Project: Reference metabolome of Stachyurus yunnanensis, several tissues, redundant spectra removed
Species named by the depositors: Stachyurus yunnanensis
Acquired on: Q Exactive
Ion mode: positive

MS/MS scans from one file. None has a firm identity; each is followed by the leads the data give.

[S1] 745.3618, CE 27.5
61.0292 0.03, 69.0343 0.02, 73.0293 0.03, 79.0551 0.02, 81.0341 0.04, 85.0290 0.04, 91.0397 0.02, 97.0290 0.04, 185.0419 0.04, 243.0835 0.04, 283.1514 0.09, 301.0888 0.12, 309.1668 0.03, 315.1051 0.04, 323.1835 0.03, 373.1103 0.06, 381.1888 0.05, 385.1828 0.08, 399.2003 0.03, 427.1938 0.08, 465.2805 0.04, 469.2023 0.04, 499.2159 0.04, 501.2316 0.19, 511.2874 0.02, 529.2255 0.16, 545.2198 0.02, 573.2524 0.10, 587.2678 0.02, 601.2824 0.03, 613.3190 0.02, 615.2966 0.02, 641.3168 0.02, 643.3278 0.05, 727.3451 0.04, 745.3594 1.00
Best ion formula, uncertain: C34H58NaO16+.
Peak formulas, by exact mass: 745.3594 = C34H58NaO16+ precursor; 613.3190 = C29H50NaO12+; 601.2824 = C27H46NaO13+; 587.2678 = C26H44NaO13+; 573.2524 = C25H42NaO13+; 545.2198 = C23H38NaO13+; 529.2255 = C23H38NaO12+; 511.2874 = C25H44NaO9+; 501.2316 = C22H38NaO11+; 499.2159 = C22H36NaO11+; 427.1938 = C19H32NaO9+; 385.1828 = C17H30NaO8+; 381.1888 = C18H30NaO7+; 373.1103 = C14H22NaO10+; 323.1835 = C16H28NaO5+; 315.1051 = C12H20NaO8+; 309.1668 = C15H26NaO5+; 301.0888 = C11H18NaO8+; 283.1514 = C13H24NaO5+; 243.0835 = C9H16NaO6+; 185.0419 = C6H10NaO5+; 97.0290 = C5H5O2+; 91.0397 = C3H7O3+; 85.0290 = C4H5O2+; 81.0341 = C5H5O+; 79.0551 = C6H7+; 73.0293 = C3H5O2+; 69.0343 = C4H5O+; 61.0292 = C2H5O2+

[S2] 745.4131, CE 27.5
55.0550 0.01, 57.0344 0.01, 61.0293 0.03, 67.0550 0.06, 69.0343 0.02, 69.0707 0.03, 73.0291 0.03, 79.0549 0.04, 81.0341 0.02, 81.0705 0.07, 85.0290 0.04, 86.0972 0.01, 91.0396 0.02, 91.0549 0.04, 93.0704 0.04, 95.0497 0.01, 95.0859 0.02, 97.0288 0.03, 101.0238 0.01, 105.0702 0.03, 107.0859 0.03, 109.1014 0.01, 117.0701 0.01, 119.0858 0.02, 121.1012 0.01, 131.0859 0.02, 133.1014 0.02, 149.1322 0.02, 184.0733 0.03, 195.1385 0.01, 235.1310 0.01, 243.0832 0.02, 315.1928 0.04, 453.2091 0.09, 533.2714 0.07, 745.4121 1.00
Low-mass fragments fit 149.1322 C11H17+, 133.1014 C10H13+, 131.0859 C10H11+, 121.1012 C9H13+, 119.0858 C9H11+, 117.0701 C9H9+, 109.1014 C8H13+, 107.0859 C8H11+, 105.0702 C8H9+, 101.0238 C4H5O3+, 97.0288 C5H5O2+, 95.0859 C7H11+, 95.0497 C6H7O+, 93.0704 C7H9+, 91.0549 C7H7+, 91.0396 C3H7O3+, 86.0972 C5H12N+, 85.0290 C4H5O2+, 81.0705 C6H9+, 81.0341 C5H5O+, 79.0549 C6H7+, 73.0291 C3H5O2+.

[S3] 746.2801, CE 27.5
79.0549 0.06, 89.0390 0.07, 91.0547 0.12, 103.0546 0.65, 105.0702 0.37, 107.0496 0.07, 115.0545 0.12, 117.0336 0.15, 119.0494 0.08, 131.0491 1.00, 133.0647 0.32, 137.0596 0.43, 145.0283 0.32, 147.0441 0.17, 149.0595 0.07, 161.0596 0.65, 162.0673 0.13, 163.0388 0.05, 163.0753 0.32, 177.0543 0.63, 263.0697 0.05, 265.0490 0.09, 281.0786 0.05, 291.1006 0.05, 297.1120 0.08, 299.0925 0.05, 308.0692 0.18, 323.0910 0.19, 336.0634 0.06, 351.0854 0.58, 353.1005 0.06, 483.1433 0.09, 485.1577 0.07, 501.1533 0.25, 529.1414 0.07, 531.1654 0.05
Formula candidates: C40H44NO13+ 0.51. If right, neutral C40H43NO13, [M+H]+. Under C40H44NO13+: assigned ions: 531.1654 C30H27O9+, 501.1533 C29H25O8+, 483.1433 C29H23O7+, 351.0854 C20H15O6+, 323.0910 C19H15O5+, 299.0925 C17H15O5+, 297.1120 C18H17O4+, 265.0490 C16H9O4+, 263.0697 C17H11O3+, 177.0543 C10H9O3+, 163.0753 C10H11O2+, 163.0388 C9H7O3+, 161.0596 C10H9O2+, 149.0595 C9H9O2+, 147.0441 C9H7O2+, 145.0283 C9H5O2+, 137.0596 C8H9O2+, 133.0647 C9H9O+, 131.0491 C9H7O+, 119.0494 C8H7O+, 117.0336 C8H5O+, 115.0545 C9H7+, 107.0496 C7H7O+, 105.0702 C8H9+, 103.0546 C8H7+, 91.0547 C7H7+, 89.0390 C7H5+, 79.0549 C6H7+.

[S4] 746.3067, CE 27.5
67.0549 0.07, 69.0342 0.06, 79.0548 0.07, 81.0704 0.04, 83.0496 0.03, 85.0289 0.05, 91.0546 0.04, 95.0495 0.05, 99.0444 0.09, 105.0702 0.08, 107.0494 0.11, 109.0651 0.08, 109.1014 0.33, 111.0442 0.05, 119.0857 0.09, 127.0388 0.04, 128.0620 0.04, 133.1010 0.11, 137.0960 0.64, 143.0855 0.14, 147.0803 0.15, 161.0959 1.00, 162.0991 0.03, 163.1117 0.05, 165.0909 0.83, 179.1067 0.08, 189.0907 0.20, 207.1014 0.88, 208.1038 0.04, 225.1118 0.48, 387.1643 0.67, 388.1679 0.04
Ion C30H52NO20+, likely [M+NH4]+ of C30H48O20; structure open. Likely class: Saccharolipids.
Peak formulas, by exact mass: 387.1643 = C18H27O9+; 225.1118 = C12H17O4+; 207.1014 = C12H15O3+; 189.0907 = C12H13O2+; 179.1067 = C11H15O2+; 165.0909 = C10H13O2+; 163.1117 = C11H15O+; 161.0959 = C11H13O+; 147.0803 = C10H11O+; 143.0855 = C11H11+; 137.0960 = C9H13O+; 133.1010 = C10H13+; 119.0857 = C9H11+; 111.0442 = C6H7O2+; 109.1014 = C8H13+; 109.0651 = C7H9O+; 107.0494 = C7H7O+; 105.0702 = C8H9+; 99.0444 = C5H7O2+; 95.0495 = C6H7O+; 91.0546 = C7H7+; 85.0289 = C4H5O2+; 81.0704 = C6H9+; 79.0548 = C6H7+; 69.0342 = C4H5O+; 67.0549 = C5H7+

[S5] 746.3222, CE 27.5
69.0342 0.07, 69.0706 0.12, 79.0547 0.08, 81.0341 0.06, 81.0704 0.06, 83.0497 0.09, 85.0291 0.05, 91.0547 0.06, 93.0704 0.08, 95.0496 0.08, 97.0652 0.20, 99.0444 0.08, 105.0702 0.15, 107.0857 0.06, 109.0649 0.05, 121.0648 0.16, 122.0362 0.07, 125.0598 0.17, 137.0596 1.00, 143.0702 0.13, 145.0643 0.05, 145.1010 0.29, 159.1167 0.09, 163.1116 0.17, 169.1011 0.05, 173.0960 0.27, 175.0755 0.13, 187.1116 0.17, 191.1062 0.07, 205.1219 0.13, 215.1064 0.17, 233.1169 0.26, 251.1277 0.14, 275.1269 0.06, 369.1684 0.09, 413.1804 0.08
Formula candidates: C34H52NO17+ 0.85. If right, neutral C34H48O17, [M+NH4]+. Under C34H52NO17+: assigned ions: 413.1804 C20H29O9+, 251.1277 C14H19O4+, 233.1169 C14H17O3+, 215.1064 C14H15O2+, 205.1219 C13H17O2+, 191.1062 C12H15O2+, 187.1116 C13H15O+, 175.0755 C11H11O2+, 173.0960 C12H13O+, 169.1011 C13H13+, 163.1116 C11H15O+, 159.1167 C12H15+, 145.1010 C11H13+, 145.0643 C10H9O+, 143.0702 C7H11O3+, 137.0596 C8H9O2+, 125.0598 C7H9O2+, 121.0648 C8H9O+, 109.0649 C7H9O+, 107.0857 C8H11+, 105.0702 C8H9+, 99.0444 C5H7O2+, 97.0652 C6H9O+, 95.0496 C6H7O+, 93.0704 C7H9+, 91.0547 C7H7+, 85.0291 C4H5O2+, 83.0497 C5H7O+, 81.0704 C6H9+, 81.0341 C5H5O+, 79.0547 C6H7+, 69.0706 C5H9+, 69.0342 C4H5O+.

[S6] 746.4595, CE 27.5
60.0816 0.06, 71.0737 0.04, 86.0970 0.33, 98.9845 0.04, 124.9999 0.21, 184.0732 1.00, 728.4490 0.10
Tentatively the lipid PC 30:4;O3 (C38H68NO11P, [M+H]+).
Peak formulas, by exact mass: 728.4490 = C38H67NO10P+; 184.0732 = C5H15NO4P+; 124.9999 = C2H6O4P+; 86.0970 = C5H12N+; 60.0816 = C3H10N+

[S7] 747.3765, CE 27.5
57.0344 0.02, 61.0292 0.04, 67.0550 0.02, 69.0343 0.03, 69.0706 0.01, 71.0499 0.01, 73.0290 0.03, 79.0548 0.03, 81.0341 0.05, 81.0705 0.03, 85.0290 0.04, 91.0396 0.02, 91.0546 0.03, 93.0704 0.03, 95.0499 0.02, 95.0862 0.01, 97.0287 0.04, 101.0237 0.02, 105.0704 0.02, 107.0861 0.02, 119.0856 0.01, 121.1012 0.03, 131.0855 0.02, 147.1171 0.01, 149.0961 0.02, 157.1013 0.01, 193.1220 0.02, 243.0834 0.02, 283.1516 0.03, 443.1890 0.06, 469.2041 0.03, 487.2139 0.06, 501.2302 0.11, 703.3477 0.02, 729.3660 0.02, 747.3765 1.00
Ion C34H60NaO16+, likely [M+Na]+ of C34H60O16; structure open.
Peak formulas, by exact mass: 747.3765 = C34H60NaO16+ precursor; 729.3660 = C34H58NaO15+; 501.2302 = C22H38NaO11+; 487.2139 = C21H36NaO11+; 469.2041 = C21H34NaO10+; 443.1890 = C19H32NaO10+; 283.1516 = C13H24NaO5+; 243.0834 = C9H16NaO6+; 193.1220 = C12H17O2+; 157.1013 = C12H13+; 149.0961 = C10H13O+; 147.1171 = C11H15+; 131.0855 = C10H11+; 121.1012 = C9H13+; 119.0856 = C9H11+; 107.0861 = C8H11+; 105.0704 = C8H9+; 101.0237 = C4H5O3+; 97.0287 = C5H5O2+; 95.0862 = C7H11+; 95.0499 = C6H7O+; 93.0704 = C7H9+; 91.0546 = C7H7+; 91.0396 = C3H7O3+; 85.0290 = C4H5O2+; 81.0705 = C6H9+; 81.0341 = C5H5O+; 79.0548 = C6H7+; 73.0290 = C3H5O2+; 71.0499 = C4H7O+; 69.0706 = C5H9+; 69.0343 = C4H5O+; 67.0550 = C5H7+; 61.0292 = C2H5O2+; 57.0344 = C3H5O+

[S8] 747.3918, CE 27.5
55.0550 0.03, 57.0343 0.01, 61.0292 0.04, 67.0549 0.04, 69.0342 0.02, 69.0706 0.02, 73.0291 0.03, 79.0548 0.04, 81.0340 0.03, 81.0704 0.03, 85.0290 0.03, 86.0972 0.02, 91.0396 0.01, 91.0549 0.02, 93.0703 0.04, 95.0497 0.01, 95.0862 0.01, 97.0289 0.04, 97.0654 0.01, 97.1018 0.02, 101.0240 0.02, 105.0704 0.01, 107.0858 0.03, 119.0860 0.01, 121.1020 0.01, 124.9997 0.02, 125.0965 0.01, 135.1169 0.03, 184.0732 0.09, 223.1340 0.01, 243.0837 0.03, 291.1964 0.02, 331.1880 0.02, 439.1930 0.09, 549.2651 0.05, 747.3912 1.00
Low-mass fragments fit 135.1169 C10H15+, 125.0965 C8H13O+, 119.0860 C9H11+, 107.0858 C8H11+, 105.0704 C8H9+, 101.0240 C4H5O3+, 97.1018 C7H13+, 97.0654 C6H9O+, 97.0289 C5H5O2+, 95.0862 C7H11+, 95.0497 C6H7O+, 93.0703 C7H9+, 91.0549 C7H7+, 91.0396 C3H7O3+, 85.0290 C4H5O2+, 81.0704 C6H9+, 81.0340 C5H5O+, 79.0548 C6H7+, 73.0291 C3H5O2+, 69.0706 C5H9+, 69.0342 C4H5O+, 67.0549 C5H7+.

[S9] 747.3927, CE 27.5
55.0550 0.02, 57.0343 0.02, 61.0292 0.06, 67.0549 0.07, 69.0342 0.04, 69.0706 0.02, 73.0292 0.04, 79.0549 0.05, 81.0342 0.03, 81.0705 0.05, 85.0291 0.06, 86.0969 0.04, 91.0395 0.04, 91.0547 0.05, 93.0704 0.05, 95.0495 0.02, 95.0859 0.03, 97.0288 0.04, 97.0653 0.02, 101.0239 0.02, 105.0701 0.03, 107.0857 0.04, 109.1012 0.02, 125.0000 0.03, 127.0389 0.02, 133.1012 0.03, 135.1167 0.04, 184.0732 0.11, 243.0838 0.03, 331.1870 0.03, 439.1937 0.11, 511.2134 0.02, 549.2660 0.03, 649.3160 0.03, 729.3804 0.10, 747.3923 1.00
Low-mass fragments fit 135.1167 C10H15+, 133.1012 C10H13+, 127.0389 C6H7O3+, 109.1012 C8H13+, 107.0857 C8H11+, 105.0701 C8H9+, 101.0239 C4H5O3+, 97.0653 C6H9O+, 97.0288 C5H5O2+, 95.0859 C7H11+, 95.0495 C6H7O+, 93.0704 C7H9+, 91.0547 C7H7+, 91.0395 C3H7O3+, 86.0969 C5H12N+, 85.0291 C4H5O2+, 81.0705 C6H9+, 81.0342 C5H5O+, 79.0549 C6H7+, 69.0706 C5H9+, 69.0342 C4H5O+, 67.0549 C5H7+.

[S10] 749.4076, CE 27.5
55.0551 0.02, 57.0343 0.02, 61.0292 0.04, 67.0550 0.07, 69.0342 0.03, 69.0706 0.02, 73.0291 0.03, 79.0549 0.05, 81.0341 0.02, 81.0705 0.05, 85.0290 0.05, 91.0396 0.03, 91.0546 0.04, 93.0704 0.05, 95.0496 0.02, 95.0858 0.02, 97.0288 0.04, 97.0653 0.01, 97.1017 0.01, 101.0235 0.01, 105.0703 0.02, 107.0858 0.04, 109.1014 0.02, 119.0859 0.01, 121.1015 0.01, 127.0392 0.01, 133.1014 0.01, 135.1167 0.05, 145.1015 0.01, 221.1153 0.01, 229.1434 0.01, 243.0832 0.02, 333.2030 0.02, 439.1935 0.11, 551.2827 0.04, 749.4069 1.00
Best ion formula, uncertain: C38H62NaO13+.
Peak formulas, by exact mass: 749.4069 = C38H62NaO13+ precursor; 551.2827 = C27H44NaO10+; 439.1935 = C20H32NaO9+; 333.2030 = C18H30NaO4+; 243.0832 = C9H16NaO6+; 229.1434 = C12H21O4+; 221.1153 = C11H18NaO3+; 145.1015 = C11H13+; 135.1167 = C10H15+; 133.1014 = C10H13+; 127.0392 = C6H7O3+; 121.1015 = C9H13+; 119.0859 = C9H11+; 109.1014 = C8H13+; 107.0858 = C8H11+; 105.0703 = C8H9+; 101.0235 = C4H5O3+; 97.1017 = C7H13+; 97.0653 = C6H9O+; 97.0288 = C5H5O2+; 95.0858 = C7H11+; 95.0496 = C6H7O+; 93.0704 = C7H9+; 91.0546 = C7H7+; 91.0396 = C3H7O3+; 85.0290 = C4H5O2+; 81.0705 = C6H9+; 81.0341 = C5H5O+; 79.0549 = C6H7+; 73.0291 = C3H5O2+; 69.0706 = C5H9+; 69.0342 = C4H5O+; 67.0550 = C5H7+; 61.0292 = C2H5O2+; 57.0343 = C3H5O+; 55.0551 = C4H7+

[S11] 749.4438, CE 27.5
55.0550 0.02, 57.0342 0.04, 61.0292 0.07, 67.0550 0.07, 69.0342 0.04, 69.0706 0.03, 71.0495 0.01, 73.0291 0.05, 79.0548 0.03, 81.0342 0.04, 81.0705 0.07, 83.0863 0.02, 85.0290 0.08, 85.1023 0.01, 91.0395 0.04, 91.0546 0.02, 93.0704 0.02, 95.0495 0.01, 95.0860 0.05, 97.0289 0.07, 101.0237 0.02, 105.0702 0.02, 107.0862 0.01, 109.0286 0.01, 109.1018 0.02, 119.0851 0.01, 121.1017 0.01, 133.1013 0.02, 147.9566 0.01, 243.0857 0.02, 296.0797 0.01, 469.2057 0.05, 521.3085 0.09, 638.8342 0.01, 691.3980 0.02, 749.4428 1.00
Ion C39H66NaO12+, likely [M+Na]+ of C39H66O12; structure open.
Peak formulas, by exact mass: 749.4428 = C39H66NaO12+ precursor; 521.3085 = C27H46NaO8+; 243.0857 = C11H15O6+; 133.1013 = C10H13+; 121.1017 = C9H13+; 119.0851 = C9H11+; 109.1018 = C8H13+; 109.0286 = C6H5O2+; 107.0862 = C8H11+; 105.0702 = C8H9+; 101.0237 = C4H5O3+; 97.0289 = C5H5O2+; 95.0860 = C7H11+; 95.0495 = C6H7O+; 93.0704 = C7H9+; 91.0546 = C7H7+; 91.0395 = C3H7O3+; 85.1023 = C6H13+; 85.0290 = C4H5O2+; 83.0863 = C6H11+; 81.0705 = C6H9+; 81.0342 = C5H5O+; 79.0548 = C6H7+; 73.0291 = C3H5O2+; 71.0495 = C4H7O+; 69.0706 = C5H9+; 69.0342 = C4H5O+; 67.0550 = C5H7+; 61.0292 = C2H5O2+; 57.0342 = C3H5O+; 55.0550 = C4H7+

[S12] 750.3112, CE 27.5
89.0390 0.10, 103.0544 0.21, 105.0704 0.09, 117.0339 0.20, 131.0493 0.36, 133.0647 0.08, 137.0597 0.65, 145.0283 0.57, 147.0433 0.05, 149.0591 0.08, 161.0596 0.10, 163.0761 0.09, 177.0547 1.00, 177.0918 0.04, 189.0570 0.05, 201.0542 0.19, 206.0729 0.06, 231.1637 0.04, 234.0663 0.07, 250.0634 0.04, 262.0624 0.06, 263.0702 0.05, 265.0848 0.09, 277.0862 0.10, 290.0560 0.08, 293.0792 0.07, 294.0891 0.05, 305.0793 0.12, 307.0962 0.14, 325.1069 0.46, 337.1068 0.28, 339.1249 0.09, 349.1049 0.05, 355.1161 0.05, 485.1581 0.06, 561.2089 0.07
Best ion formula, uncertain: C40H48NO13+.
Peak formulas, by exact mass: 485.1581 = C29H25O7+; 337.1068 = C20H17O5+; 325.1069 = C19H17O5+; 307.0962 = C19H15O4+; 277.0862 = C18H13O3+; 263.0702 = C17H11O3+; 201.0542 = C12H9O3+; 177.0918 = C11H13O2+; 177.0547 = C10H9O3+; 163.0761 = C10H11O2+; 161.0596 = C10H9O2+; 149.0591 = C9H9O2+; 147.0433 = C9H7O2+; 145.0283 = C9H5O2+; 137.0597 = C8H9O2+; 133.0647 = C9H9O+; 131.0493 = C9H7O+; 117.0339 = C8H5O+; 105.0704 = C8H9+; 103.0544 = C8H7+; 89.0390 = C7H5+

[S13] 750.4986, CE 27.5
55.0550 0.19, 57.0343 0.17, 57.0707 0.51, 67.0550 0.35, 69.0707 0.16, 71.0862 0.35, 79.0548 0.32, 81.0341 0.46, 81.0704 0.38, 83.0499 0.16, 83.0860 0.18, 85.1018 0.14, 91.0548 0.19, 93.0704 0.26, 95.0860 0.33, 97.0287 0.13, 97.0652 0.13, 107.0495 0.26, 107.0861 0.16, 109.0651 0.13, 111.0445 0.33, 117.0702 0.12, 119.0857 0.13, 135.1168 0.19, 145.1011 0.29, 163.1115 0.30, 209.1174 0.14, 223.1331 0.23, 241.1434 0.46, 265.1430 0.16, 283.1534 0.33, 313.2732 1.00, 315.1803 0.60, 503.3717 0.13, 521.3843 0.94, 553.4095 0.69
Low-mass fragments fit 145.1011 C11H13+, 135.1168 C10H15+, 119.0857 C9H11+, 117.0702 C9H9+, 111.0445 C6H7O2+, 109.0651 C7H9O+, 107.0861 C8H11+, 107.0495 C7H7O+, 97.0652 C6H9O+, 97.0287 C5H5O2+, 95.0860 C7H11+, 93.0704 C7H9+, 91.0548 C7H7+, 85.1018 C6H13+, 83.0860 C6H11+, 83.0499 C5H7O+, 81.0704 C6H9+, 81.0341 C5H5O+, 79.0548 C6H7+, 71.0862 C5H11+.

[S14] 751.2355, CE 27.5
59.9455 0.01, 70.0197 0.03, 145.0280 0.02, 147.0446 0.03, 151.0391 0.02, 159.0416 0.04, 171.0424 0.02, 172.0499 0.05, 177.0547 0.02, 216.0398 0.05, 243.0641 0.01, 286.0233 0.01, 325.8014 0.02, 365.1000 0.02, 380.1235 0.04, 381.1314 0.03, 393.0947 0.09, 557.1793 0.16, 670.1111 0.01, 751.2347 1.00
Formula candidates: C40H40NaO13+ 0.39; C35H44O16P+ 0.30.

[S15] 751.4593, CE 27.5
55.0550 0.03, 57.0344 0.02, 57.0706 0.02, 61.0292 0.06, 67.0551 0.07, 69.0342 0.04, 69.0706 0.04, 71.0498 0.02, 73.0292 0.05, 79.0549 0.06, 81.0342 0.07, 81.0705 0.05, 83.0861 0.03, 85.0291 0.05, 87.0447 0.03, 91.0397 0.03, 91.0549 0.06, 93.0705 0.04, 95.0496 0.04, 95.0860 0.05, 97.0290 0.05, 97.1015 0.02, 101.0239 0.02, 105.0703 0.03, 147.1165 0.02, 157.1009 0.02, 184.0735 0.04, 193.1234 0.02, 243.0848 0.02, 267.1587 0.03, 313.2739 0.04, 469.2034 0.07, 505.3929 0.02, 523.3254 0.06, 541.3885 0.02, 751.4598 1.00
Low-mass fragments fit 157.1009 C12H13+, 147.1165 C11H15+, 105.0703 C8H9+, 101.0239 C4H5O3+, 97.1015 C7H13+, 97.0290 C5H5O2+, 95.0860 C7H11+, 95.0496 C6H7O+, 93.0705 C7H9+, 91.0549 C7H7+, 91.0397 C3H7O3+, 87.0447 C4H7O2+, 85.0291 C4H5O2+, 83.0861 C6H11+, 81.0705 C6H9+, 81.0342 C5H5O+, 79.0549 C6H7+, 73.0292 C3H5O2+, 71.0498 C4H7O+, 69.0342 C4H5O+.

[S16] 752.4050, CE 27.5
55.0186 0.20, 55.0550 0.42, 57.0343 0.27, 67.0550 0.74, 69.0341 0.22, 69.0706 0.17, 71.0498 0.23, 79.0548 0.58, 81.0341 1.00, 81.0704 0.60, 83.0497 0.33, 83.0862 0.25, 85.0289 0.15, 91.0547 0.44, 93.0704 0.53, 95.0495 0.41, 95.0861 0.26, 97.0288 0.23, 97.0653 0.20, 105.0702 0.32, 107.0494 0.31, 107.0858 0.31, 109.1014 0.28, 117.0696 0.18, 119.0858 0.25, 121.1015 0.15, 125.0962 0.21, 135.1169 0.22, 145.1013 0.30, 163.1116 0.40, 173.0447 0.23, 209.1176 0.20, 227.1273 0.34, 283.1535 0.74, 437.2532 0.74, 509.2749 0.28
Low-mass fragments fit 173.0447 C7H9O5+, 145.1013 C11H13+, 135.1169 C10H15+, 125.0962 C8H13O+, 121.1015 C9H13+, 119.0858 C9H11+, 117.0696 C9H9+, 109.1014 C8H13+, 107.0858 C8H11+, 107.0494 C7H7O+, 105.0702 C8H9+, 97.0653 C6H9O+, 97.0288 C5H5O2+, 95.0861 C7H11+, 95.0495 C6H7O+, 93.0704 C7H9+, 91.0547 C7H7+, 85.0289 C4H5O2+, 83.0862 C6H11+, 83.0497 C5H7O+, 81.0704 C6H9+, 81.0341 C5H5O+, 79.0548 C6H7+, 71.0498 C4H7O+, 69.0706 C5H9+, 69.0341 C4H5O+.
